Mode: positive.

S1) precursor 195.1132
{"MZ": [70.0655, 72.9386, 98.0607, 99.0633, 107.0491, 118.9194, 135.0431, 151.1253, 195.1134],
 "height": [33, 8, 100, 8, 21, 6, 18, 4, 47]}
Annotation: Best ion formula, uncertain: C10H15N2O2+. Possibly formed in the source. tR 2.0 min.
Annotated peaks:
195.1134: C10H15N2O2+ precursor
107.0491: C7H7O+ loss of C3H8N2O
98.0607: C5H8NO+ loss of C5H7NO
70.0655: C4H8N+ loss of C6H7NO2

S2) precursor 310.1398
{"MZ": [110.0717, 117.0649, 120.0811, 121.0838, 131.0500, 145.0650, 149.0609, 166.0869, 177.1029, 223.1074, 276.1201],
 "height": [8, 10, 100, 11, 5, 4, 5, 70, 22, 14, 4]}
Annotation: [M+H]+ of C14H19N3O5; probably Ser-Gly-Phe, NC(CO)C(=O)NCC(=O)NC(Cc1ccccc1)C(=O)O or a near isomer. tR 2.0 min.
Possible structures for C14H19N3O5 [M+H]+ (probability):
Ser-Gly-Phe, NC(CO)C(=O)NCC(=O)NC(Cc1ccccc1)C(=O)O (0.74)
other (0.26)
Annotated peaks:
177.1029: C10H13N2O+ loss of C4H7NO4
166.0869: C9H12NO2+ loss of C5H8N2O3
149.0609: C9H9O2+ loss of C5H11N3O3
145.0650: C10H9O+ loss of C4H11N3O4
131.0500: C9H7O+ loss of C5H13N3O4
120.0811: C8H10N+ loss of C6H10N2O5
110.0717: C5H8N3+

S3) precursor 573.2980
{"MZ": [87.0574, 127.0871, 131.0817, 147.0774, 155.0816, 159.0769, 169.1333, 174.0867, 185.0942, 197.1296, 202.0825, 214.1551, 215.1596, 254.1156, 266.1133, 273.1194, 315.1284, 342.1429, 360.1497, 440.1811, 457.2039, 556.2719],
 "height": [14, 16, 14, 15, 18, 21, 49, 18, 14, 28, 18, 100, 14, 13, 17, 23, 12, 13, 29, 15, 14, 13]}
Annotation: Losses from the precursor: NH3 to 556.2719. By mass alone: 159.0769 C6H11N2O3+, 147.0774 C5H11N2O3+, 131.0817 C5H11N2O2+, 127.0871 C6H11N2O+. No formula scored well. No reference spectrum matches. tR 2.1 min.

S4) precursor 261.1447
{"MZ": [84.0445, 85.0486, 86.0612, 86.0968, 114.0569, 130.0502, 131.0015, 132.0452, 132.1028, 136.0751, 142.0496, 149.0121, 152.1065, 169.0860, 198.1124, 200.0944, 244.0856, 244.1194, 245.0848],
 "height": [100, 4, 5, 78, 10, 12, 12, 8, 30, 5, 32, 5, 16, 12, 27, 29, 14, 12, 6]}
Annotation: [M+H]+ of C11H20N2O5; probably gamma-Glutamylleucine, CC(C)CC(NC(=O)CCC(N)C(=O)O)C(=O)O or a near isomer. tR 2.1 min.
Possible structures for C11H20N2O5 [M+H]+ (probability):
gamma-Glutamylleucine, CC(C)CC(NC(=O)CCC(N)C(=O)O)C(=O)O (0.46)
gamma-Glu-Ile, CCC(C)C(NC(=O)CCC(N)C(=O)O)C(=O)O (0.05)
CC(C)CC(NC(CCC(N)=O)C(=O)O)C(=O)O (0.04)
Glu-Leu, CC(C)CC(NC(=O)C(N)CCC(=O)O)C(=O)O (0.03)
other (0.42)
Annotated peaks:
244.1194: C11H18NO5+ loss of NH3
198.1124: C10H16NO3+ loss of CH5NO2
169.0860: C9H13O3+ loss of C2H8N2O2
142.0496: C6H8NO3+ loss of C5H13NO2
132.1028: C6H14NO2+ loss of C5H7NO3
132.0452: C8H6NO+ loss of C3H15NO4
130.0502: C5H8NO3+ loss of C6H13NO2
86.0968: C5H12N+ loss of C6H9NO5
86.0612: C4H8NO+ loss of C7H13NO4
84.0445: C4H6NO+ loss of C7H15NO4

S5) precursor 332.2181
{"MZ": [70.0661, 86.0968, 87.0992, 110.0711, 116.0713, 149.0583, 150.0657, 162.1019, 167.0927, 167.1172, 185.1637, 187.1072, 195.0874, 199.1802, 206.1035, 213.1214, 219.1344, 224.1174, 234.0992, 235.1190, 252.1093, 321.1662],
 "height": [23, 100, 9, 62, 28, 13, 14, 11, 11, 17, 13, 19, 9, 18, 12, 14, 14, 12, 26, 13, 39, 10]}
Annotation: Best ion formula, uncertain: C15H30N3O5+. tR 2.1 min.
Annotated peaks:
219.1344: C9H19N2O4+ loss of C6H11NO
206.1035: C8H16NO5+ loss of C7H14N2
199.1802: C11H23N2O+ loss of C4H7NO4
167.0927: C6H15O5+ loss of C9H15N3
150.0657: C7H8N3O+ loss of C8H22O4
149.0583: C7H7N3O+•
116.0713: C5H10NO2+
110.0711: C5H8N3+
86.0968: C5H12N+
70.0661: C4H8N+

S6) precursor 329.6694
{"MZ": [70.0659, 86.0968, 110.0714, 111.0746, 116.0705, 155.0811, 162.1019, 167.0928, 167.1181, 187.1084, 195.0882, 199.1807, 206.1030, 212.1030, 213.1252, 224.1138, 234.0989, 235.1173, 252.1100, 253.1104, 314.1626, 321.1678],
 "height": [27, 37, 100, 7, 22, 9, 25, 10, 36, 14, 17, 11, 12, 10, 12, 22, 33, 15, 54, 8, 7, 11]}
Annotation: By mass alone: 116.0705 C5H10NO2+, 110.0714 C5H8N3+, 86.0968 C5H12N+, 70.0659 C4H8N+. No formula scored well. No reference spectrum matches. tR 2.1 min.

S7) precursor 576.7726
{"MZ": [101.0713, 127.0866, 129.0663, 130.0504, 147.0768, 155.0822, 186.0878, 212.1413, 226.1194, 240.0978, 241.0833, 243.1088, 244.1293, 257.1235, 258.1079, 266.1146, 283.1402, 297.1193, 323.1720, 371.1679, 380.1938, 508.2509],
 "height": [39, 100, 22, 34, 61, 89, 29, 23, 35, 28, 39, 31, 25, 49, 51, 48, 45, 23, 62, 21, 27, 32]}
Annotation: By mass alone: 155.0822 C7H11N2O2+, 147.0768 C5H11N2O3+, 130.0504 C5H8NO3+, 129.0663 C5H9N2O2+, 101.0713 C4H9N2O+. No formula scored well. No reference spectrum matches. tR 2.1 min.

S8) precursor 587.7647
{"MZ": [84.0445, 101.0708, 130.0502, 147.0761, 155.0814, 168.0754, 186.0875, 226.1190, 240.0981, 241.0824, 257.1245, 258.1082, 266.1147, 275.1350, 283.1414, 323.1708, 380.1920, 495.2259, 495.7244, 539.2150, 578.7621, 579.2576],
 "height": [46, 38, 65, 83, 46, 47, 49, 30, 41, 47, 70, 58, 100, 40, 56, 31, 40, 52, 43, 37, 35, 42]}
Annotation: By mass alone: 130.0502 C5H8NO3+, 101.0708 C4H9N2O+, 84.0445 C4H6NO+. No formula scored well. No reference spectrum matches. tR 2.2 min.

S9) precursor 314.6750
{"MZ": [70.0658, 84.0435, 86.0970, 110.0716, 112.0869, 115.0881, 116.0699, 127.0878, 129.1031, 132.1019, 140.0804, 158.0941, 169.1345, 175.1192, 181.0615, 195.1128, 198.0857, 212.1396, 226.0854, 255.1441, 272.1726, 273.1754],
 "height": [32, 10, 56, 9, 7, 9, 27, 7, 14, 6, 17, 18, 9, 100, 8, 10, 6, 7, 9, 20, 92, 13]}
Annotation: By mass alone: 112.0869 C5H10N3+, 110.0716 C5H8N3+, 86.0970 C5H12N+, 70.0658 C4H8N+. No formula scored well. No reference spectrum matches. tR 2.2 min.

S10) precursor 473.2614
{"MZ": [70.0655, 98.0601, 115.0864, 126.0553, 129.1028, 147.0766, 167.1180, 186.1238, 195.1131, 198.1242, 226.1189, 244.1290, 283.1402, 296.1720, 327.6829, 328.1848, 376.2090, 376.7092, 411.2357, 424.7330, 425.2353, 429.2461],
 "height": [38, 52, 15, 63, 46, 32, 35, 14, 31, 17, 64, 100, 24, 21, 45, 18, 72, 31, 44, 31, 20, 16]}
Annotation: By mass alone: 147.0766 C5H11N2O3+, 129.1028 C6H13N2O+, 126.0553 C6H8NO2+, 115.0864 C5H11N2O+, 70.0655 C4H8N+. No formula scored well. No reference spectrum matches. tR 2.3 min.

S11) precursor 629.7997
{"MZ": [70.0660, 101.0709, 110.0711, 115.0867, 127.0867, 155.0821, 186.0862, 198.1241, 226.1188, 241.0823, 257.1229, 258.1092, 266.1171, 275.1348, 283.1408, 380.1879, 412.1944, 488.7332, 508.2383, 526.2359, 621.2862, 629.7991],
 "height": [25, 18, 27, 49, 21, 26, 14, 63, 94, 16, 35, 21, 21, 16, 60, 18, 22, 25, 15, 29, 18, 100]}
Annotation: By mass alone: 155.0821 C7H11N2O2+, 115.0867 C5H11N2O+, 110.0711 C5H8N3+, 101.0709 C4H9N2O+, 70.0660 C4H8N+. No formula scored well. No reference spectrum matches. tR 2.3 min.

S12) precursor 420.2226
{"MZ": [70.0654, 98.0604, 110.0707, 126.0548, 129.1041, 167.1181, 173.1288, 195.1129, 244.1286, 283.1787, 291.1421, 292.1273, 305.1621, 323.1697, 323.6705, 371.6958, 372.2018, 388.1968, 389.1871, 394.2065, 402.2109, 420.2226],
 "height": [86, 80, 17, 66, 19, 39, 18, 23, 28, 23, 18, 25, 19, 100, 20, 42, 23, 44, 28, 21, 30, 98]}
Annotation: Losses from the precursor: CH4O to 388.1968. By mass alone: 98.0604 C5H8NO+, 70.0654 C4H8N+. No formula scored well. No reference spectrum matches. tR 2.3 min.

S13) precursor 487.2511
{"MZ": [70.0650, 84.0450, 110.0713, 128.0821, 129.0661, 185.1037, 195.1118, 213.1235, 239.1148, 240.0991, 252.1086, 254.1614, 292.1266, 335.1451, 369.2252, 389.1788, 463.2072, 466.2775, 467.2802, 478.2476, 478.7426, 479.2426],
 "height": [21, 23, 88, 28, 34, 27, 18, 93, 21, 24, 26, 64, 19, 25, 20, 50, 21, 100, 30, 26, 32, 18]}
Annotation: By mass alone: 129.0661 C5H9N2O2+, 128.0821 C5H10N3O+, 110.0713 C5H8N3+, 84.0450 C4H6NO+, 70.0650 C4H8N+. No formula scored well. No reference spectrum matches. tR 2.3 min.

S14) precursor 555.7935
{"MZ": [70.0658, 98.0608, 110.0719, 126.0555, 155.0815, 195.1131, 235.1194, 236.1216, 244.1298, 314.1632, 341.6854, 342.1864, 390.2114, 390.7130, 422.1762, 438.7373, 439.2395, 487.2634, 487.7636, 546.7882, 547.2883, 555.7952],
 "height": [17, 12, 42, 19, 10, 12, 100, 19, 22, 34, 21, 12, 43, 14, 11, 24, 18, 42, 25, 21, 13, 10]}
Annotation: By mass alone: 126.0555 C6H8NO2+, 110.0719 C5H8N3+, 98.0608 C5H8NO+, 70.0658 C4H8N+. No formula scored well. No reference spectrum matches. tR 2.4 min.

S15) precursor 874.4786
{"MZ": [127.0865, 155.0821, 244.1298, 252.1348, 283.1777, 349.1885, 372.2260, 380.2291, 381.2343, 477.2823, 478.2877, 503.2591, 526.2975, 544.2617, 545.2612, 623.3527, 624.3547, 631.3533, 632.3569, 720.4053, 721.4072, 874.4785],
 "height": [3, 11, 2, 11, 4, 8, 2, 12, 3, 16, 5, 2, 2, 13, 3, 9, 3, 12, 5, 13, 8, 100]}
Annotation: By mass alone: 155.0821 C7H11N2O2+. No formula scored well. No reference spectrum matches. tR 2.4 min.

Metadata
Species: Homo sapiens
Mass spectrometer: maXis
Study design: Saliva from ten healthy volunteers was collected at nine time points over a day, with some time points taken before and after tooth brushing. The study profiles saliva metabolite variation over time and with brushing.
Treatment: before tooth brushing
Time: time point 1
Material: saliva
Extract: methanol
Title: SEED - Saliva Metabolomics
